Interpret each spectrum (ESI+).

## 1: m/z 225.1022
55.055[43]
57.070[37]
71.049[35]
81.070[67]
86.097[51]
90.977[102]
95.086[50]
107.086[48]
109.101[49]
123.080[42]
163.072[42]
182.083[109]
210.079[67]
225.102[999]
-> Tentative composition C14H13N2O+. RT = 3.3 min

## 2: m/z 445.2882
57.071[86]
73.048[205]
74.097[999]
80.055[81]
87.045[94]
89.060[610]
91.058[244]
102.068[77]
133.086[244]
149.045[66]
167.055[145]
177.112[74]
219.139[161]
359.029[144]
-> Small ions: 89.060 C4H9O2+, 87.045 C4H7O2+, 74.097 C4H12N+. Often a marker: 89.060 (polyethylene glycol unit); isomers are possible. RT = 3.3 min

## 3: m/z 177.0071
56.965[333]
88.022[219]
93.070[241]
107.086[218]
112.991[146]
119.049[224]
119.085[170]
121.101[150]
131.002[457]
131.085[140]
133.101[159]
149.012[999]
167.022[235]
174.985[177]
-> Precursor loses CO to 149.012, CH2O2 to 131.002, CH2O2 + H2O to 112.991. RT = 3.3 min

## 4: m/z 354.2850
57.034[164] <C3H5O+>
57.071[98] <C4H9+>
59.050[440] <C3H7O+>
73.047[396]
74.097[999]
81.070[79] <C6H9+>
89.060[170] <C4H9O2+>
91.058[477]
117.091[112] <C6H13O2+>
133.086[93]
137.059[153] <C8H9O2+>
218.231[311]
285.010[263]
286.009[79]
-> Tentative composition C17H40NO6+. This scan alone may not settle the call. (p = 0.89). RT = 3.4 min

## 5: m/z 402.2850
57.071[87] <C4H9+>
74.097[999] <C4H12N+>
75.100[55]
218.158[132]
-> Tentative composition C21H40NO6+. Another ion of the same compound would help confirm this. (p = 0.73). RT = 3.4 min

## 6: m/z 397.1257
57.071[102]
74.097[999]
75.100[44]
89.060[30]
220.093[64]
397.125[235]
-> Composition C20H22NaO7+; not identified further. Another ion of the same compound would help confirm this. Much of the strong signal is not assigned to this ion. RT = 3.5 min

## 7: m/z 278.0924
74.097[138]
80.948[51]
81.070[61]
91.055[55] <C7H7+ (loss of C9H5N3O2)>
95.086[55]
105.034[57] <C7H5O+ (loss of C9H7N3O)>
117.070[55]
149.023[83]
219.818[90]
233.072[65] <C15H9N2O+ (loss of CH3NO)>
249.066[625] <C15H9N2O2+ (loss of CH3N)>
250.069[97]
266.999[62]
278.092[999] <C16H12N3O2+ (precursor)>
-> Tentative composition C16H12N3O2+. (p = 0.84). RT = 3.5 min.
Candidates for C16H11N3O2 [M+H]+, with the chance of each: Sclerotigenin, O=c1c2ccccc2nc2n1-c1ccccc1C(O)=NC2 38%; something else 62%

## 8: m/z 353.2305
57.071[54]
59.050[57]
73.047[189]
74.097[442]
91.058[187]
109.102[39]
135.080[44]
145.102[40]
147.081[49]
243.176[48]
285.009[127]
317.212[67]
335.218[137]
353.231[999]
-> Small ions: 135.080 C9H11O+, 109.102 C8H13+, 74.097 C4H12N+. RT = 3.5 min

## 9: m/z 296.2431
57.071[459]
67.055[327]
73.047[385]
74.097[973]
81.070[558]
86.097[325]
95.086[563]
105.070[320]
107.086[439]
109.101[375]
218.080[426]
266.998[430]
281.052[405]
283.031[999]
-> Small ions: 107.086 C8H11+, 95.086 C7H11+, 86.097 C5H12N+, 81.070 C6H9+, 67.055 C5H7+. Often a marker: 86.097 (leucine or isoleucine immonium); isomers are possible. RT = 3.5 min

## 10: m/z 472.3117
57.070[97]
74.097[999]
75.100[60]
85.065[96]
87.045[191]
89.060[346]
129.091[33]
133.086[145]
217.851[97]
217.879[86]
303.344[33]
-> Small ions: 89.060 C4H9O2+, 87.045 C4H7O2+, 85.065 C5H9O+. Often a marker: 89.060 (polyethylene glycol unit); isomers are possible. RT = 3.5 min

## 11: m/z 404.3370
57.071[87] <C4H9+>
74.097[999] <C4H12N+>
75.100[61]
-> Tentative composition C22H46NO5+. (p = 0.83). RT = 3.5 min

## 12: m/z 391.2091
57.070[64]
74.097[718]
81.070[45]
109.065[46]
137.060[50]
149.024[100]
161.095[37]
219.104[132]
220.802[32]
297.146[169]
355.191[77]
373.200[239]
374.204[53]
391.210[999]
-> C20H32NaO6+; most likely C20H32O6 as [M+Na]+. No structure assigned. RT = 3.5 min

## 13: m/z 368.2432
57.070[114] <C4H9+>
59.050[106] <C3H7O+>
73.047[275]
74.097[999]
89.060[55]
91.058[329]
101.060[73] <C5H9O2+>
110.081[53]
125.060[48] <C7H9O2+>
136.091[51]
267.001[55]
275.163[167]
285.009[260]
344.343[50]
-> Composition C20H34NO5+; not identified further. This scan alone may not settle the call. (p = 0.96). RT = 3.5 min

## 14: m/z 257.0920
74.097[71]
81.070[62] <C6H9+ (loss of C8H4N2O3)>
84.045[353] <C4H6NO+ (loss of C10H7NO2)>
95.086[70]
112.040[999] <C5H6NO2+ (loss of C9H7NO)>
130.050[153] <C5H8NO3+ (loss of C9H5N)>
140.034[278] <C6H6NO3+ (loss of C8H7N)>
140.068[103]
157.101[62] <C12H13+ (loss of C2N2O3)>
200.091[90]
211.107[100]
223.935[54]
229.118[112]
257.090[94] <C14H13N2O3+ (precursor)>
-> C14H13N2O3+; most likely C14H12N2O3 as [M+H]+. No structure assigned. (p = 0.80). RT = 3.6 min

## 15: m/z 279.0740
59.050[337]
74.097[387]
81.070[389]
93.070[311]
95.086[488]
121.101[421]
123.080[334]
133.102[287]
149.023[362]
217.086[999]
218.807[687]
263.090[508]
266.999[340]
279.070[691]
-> Small ions: 149.023 C8H5O3+, 123.080 C8H11O+, 95.086 C7H11+, 93.070 C7H9+, 81.070 C6H9+, 74.097 C4H12N+. Often a marker: 149.023 (phthalate); isomers are possible. RT = 3.6 min

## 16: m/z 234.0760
57.071[80]
73.029[82] <C3H5O2+ (loss of C9H7NO2)>
81.070[79] <C6H9+ (loss of C6H3NO4)>
93.070[54] <C7H9+ (loss of C5H3NO4)>
95.086[58]
107.085[43]
119.086[48] <C9H11+ (loss of C3HNO4)>
121.065[85] <C8H9O+ (loss of C4H3NO3)>
133.101[57]
188.070[96] <C11H10NO2+ (loss of CH2O2)>
216.066[999] <C12H10NO3+ (loss of H2O)>
216.089[43]
217.069[162]
224.259[55]
-> C12H12NO4+; most likely C12H11NO4 as [M+H]+. No structure assigned. (p = 0.84). RT = 3.6 min

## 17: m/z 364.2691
57.070[111] <C4H9+>
74.097[999] <C4H12N+>
105.070[96] <C8H9+>
107.085[108] <C8H11+>
109.065[104] <C7H9O+>
135.081[95] <C9H11O+>
211.147[103]
229.158[140]
243.173[175]
247.169[141] <C16H23O2+ (loss of C2H15NO4)>
267.174[131]
285.185[188]
289.179[190]
331.189[199]
-> Tentative composition C18H38NO6+. (p = 0.87). RT = 3.6 min.
Candidates for C18H34O6 [M+NH4]+, with the chance of each: Sorbitan monolaurate, CCCCCCCCCCCC(=O)OCC(O)C1OCC(O)C1O 19%; something else 81%

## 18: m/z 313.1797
57.071[97] <C4H9+>
74.097[382]
95.086[95] <C7H11+>
105.070[97] <C8H9+>
119.086[134] <C9H11+ (loss of C11H14O3)>
131.086[147] <C10H11+ (loss of C10H14O3)>
145.102[271]
149.060[102] <C9H9O2+ (loss of C11H16O)>
157.101[149] <C12H13+ (loss of C8H12O3)>
207.117[104] <C16H15+ (loss of C4H10O3)>
209.133[118] <C16H17+ (loss of C4H8O3)>
249.164[248] <C19H21+ (loss of CH2O2 + H2O)>
267.174[170] <C19H23O+ (loss of CH2O2)>
313.182[999] <C20H25O3+ (precursor)>
-> Composition C20H25O3+; not identified further. (p = 0.97). RT = 3.6 min

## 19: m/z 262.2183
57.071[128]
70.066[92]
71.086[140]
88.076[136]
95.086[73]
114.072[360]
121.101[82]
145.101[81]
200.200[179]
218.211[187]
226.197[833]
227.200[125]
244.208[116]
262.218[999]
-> Precursor loses H2O to 244.208, 2 H2O to 226.197. Small ions: 95.086 C7H11+, 88.076 C4H10NO+, 70.066 C4H8N+. RT = 3.6 min

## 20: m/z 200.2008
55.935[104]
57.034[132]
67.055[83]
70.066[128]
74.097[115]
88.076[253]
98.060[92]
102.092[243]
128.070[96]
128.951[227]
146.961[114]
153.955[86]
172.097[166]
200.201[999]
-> C12H26NO+; most likely C12H25NO as [M+H]+. No structure assigned. RT = 3.6 min

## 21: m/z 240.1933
57.070[25] <C4H9+ (loss of C8H18NNaO2)>
69.070[25] <C5H9+ (loss of C7H18NNaO2)>
81.070[30] <C6H9+ (loss of C6H18NNaO2)>
93.070[28] <C7H9+ (loss of C5H18NNaO2)>
95.086[40] <C7H11+ (loss of C5H16NNaO2)>
107.086[35] <C8H11+ (loss of C4H16NNaO2)>
109.101[19] <C8H13+ (loss of C4H14NNaO2)>
121.101[25]
123.117[20]
167.016[113]
169.101[20]
194.943[25]
225.129[20]
240.193[999] <C12H27NNaO2+ (precursor)>
-> Composition C12H27NNaO2+; not identified further. Another ion of the same compound would help confirm this. (p = 0.92). RT = 3.6 min

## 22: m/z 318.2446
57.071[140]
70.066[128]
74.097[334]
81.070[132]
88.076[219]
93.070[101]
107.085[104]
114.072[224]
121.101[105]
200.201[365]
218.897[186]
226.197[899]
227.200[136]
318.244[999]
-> Small ions: 107.085 C8H11+, 93.070 C7H9+, 88.076 C4H10NO+, 81.070 C6H9+, 70.066 C4H8N+. RT = 3.6 min

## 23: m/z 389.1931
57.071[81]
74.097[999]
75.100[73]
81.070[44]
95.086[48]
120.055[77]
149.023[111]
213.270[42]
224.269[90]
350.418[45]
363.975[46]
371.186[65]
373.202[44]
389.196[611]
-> Composition C20H30NaO6+; not identified further. This scan alone may not settle the call. Much of the strong signal is not assigned to this ion. RT = 3.6 min

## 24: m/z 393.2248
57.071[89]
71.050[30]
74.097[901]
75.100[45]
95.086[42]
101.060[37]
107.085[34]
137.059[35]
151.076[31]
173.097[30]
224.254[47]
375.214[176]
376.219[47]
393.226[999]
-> Tentative composition C20H34NaO6+. Another ion of the same compound would help confirm this. RT = 3.6 min

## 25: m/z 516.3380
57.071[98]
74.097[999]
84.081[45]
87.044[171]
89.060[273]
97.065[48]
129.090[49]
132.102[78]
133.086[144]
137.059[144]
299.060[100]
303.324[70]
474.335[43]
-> Small ions: 132.102 C6H14NO2+, 87.044 C4H7O2+. RT = 3.7 min

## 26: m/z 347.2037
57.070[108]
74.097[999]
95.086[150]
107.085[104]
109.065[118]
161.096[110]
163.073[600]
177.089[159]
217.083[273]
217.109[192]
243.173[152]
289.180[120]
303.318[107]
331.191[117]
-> Small ions: 161.096 C11H13O+, 109.065 C7H9O+, 95.086 C7H11+, 57.070 C4H9+. RT = 3.7 min

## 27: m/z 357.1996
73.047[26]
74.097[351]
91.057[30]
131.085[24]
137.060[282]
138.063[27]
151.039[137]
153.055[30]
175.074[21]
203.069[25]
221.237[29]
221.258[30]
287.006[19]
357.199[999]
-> Small ions: 153.055 C8H9O3+, 137.060 C8H9O2+, 74.097 C4H12N+. RT = 3.7 min

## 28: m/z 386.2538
57.071[94] <C4H9+>
74.097[999]
75.100[39]
89.060[41] <C4H9O2+>
95.086[56] <C7H11+>
107.050[141] <C7H7O+>
109.102[94] <C8H13+>
133.065[66] <C9H9O+>
147.080[360] <C10H11O+>
159.081[58] <C11H11O+>
229.159[169]
269.190[40] <C19H25O+ (loss of CH11NO5)>
275.164[258] <C17H23O3+ (loss of C3H13NO3)>
315.196[58] <C20H27O3+ (loss of H9NO3)>
-> Tentative composition C20H36NO6+. (p = 0.79). RT = 3.8 min

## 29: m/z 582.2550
59.050[148] <C3H7O+>
74.097[999]
85.029[728] <C4H5O2+>
87.045[99] <C4H7O2+>
99.044[142] <C5H7O2+>
160.053[109] <C10H8O2+•>
161.081[328] <C7H13O4+>
175.076[986] <C11H11O2+>
191.071[109] <C11H11O3+>
201.054[205] <C12H9O3+>
219.066[900] <C12H11O4+>
220.068[150]
249.075[125]
303.327[104]
-> Tentative composition C28H40NO12+. (p = 0.51). RT = 3.8 min

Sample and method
Source given for the study: environmental samples
MS platform: Q Exactive HF
Preparation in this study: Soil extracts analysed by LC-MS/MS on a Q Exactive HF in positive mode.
Material: forest soil
Setting: forest
Method: positive mode LC-MS/MS, Q Exactive HF
Dataset: Tuebingen Forest Soil Meta-Metabolome
